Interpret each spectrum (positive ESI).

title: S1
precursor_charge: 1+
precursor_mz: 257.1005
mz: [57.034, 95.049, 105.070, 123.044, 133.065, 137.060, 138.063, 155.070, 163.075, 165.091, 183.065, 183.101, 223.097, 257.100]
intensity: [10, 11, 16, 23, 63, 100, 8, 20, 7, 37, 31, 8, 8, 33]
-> Small ions: 105.070 C8H9+, 57.034 C3H5O+. Tentative formulas, best first: C12H17O6+, score 0.20. Elutes at 1.7 min.

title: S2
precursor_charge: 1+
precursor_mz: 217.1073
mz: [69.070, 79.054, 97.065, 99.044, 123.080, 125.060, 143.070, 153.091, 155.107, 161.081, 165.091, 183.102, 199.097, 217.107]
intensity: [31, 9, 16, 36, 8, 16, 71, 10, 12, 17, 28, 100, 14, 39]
assignment: ["C5H9+", "C6H7+", "C6H9O+", "C5H7O2+", "C8H11O+ (C2H6O4 lost)", "C7H9O2+ (C3H8O3 lost)", "C7H11O3+ (C3H6O2 lost)", "C9H13O2+ (CH2O2 + H2O lost)", "C9H15O2+ (CH2O3 lost)", "C7H13O4+ (C3H4O lost)", null, null, "C10H15O4+ (H2O lost)", "C10H17O5+ precursor"]
-> C10H17O5+; most likely C10H16O5 as [M+H]+. No structure assigned. (p = 0.82). Elutes at 1.7 min.

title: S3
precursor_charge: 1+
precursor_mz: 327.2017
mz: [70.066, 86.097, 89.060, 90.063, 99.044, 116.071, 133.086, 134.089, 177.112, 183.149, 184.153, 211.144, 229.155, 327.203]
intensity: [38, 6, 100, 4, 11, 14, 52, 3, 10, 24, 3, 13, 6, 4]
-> Small ions: 116.071 C5H10NO2+, 89.060 C4H9O2+, 86.097 C5H12N+, 70.066 C4H8N+. Often a marker: 89.060 (polyethylene glycol unit), 70.066 (proline immonium); isomers are possible. Elutes at 1.7 min.

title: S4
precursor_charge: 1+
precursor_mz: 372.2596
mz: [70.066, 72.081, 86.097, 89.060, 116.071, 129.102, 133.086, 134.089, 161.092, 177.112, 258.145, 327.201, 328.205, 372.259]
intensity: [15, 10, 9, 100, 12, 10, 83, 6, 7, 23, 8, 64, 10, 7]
assignment: [null, null, null, "C4H9O2+", null, null, "C6H13O3+", null, null, "C8H17O4+", null, "C14H31O8+ (C2H7N lost)", null, "C16H38NO8+ precursor"]
-> C16H38NO8+; most likely C16H34O8 as [M+NH4]+. No structure assigned. Likely class: Organooxygen compounds. (p = 0.85). Elutes at 1.7 min.
Chance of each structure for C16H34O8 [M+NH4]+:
- CCOCCOCCOCCOCCOCCOCCOCCO, p=30%
- CCC(O)COCCOCCOCCOCCOCCOCCO, p=5%
- none of these, p=65%

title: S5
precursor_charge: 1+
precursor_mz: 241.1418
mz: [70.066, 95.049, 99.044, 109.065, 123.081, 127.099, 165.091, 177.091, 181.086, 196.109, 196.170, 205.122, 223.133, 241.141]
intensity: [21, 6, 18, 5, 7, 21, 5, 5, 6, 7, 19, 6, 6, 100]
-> Small ions: 70.066 C4H8N+. Often a marker: 70.066 (proline immonium); isomers are possible. Elutes at 1.7 min.

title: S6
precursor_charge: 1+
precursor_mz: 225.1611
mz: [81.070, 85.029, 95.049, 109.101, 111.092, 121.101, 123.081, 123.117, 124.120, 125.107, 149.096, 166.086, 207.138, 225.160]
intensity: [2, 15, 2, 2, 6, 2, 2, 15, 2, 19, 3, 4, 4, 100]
assignment: ["C6H9+", "C4H5O2+", "C6H7O+", "C8H13+", "C6H11N2+", "C9H13+", "C8H11O+", "C9H15+", null, "C7H13N2+", "C10H13O+ (C2H8N2O lost)", "C9H12NO2+ (C3H9N lost)", null, "C12H21N2O2+ precursor"]
-> C12H21N2O2+; most likely C12H20N2O2 as [M+H]+. No structure assigned. A better scan would help confirm this. (p = 0.73). Elutes at 1.7 min.

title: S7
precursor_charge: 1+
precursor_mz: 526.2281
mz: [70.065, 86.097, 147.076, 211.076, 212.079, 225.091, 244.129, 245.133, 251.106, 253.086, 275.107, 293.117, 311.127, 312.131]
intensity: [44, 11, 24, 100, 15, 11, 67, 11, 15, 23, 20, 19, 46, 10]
assignment: [null, null, null, "C14H11O2+", null, "C15H13O2+", null, null, "C17H15O2+", "C16H13O3+", "C19H15O2+", null, null, null]
-> Ion formula probably C25H36NO11+. (p = 0.89). Elutes at 1.8 min.

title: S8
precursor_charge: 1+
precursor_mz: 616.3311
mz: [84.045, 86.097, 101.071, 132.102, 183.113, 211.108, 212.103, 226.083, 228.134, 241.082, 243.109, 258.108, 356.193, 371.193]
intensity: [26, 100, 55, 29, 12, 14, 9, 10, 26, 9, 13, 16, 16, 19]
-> Small ions: 101.071 C4H9N2O+, 86.097 C5H12N+, 84.045 C4H6NO+. Often a marker: 86.097 (leucine or isoleucine immonium), 84.045 (glutamate or glutamine fragment); isomers are possible. Elutes at 1.8 min.

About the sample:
Organism: Homo sapiens
MS platform: Q Exactive
Study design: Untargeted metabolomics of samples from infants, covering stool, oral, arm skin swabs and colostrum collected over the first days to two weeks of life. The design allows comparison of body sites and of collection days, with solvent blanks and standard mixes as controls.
Time: day 6
Material: oral cavity swab
Extract: ethanol-water (9:1)
Method: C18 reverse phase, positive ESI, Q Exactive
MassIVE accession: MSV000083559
